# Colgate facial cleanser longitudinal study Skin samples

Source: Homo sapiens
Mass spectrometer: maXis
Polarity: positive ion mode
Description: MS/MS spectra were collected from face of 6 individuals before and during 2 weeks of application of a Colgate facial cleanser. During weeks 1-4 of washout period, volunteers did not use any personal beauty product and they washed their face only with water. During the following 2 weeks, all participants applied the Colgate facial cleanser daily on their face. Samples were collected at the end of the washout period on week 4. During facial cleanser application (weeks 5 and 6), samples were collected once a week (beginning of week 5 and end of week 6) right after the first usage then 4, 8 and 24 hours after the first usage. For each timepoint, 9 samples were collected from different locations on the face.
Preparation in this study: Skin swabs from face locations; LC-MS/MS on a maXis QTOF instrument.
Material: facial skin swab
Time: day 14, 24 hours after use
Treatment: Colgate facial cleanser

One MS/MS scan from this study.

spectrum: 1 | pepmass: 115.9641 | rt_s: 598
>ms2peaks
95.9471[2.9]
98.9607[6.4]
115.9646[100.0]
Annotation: Likely inorganic or metal-containing ion. Confidence 0.80.
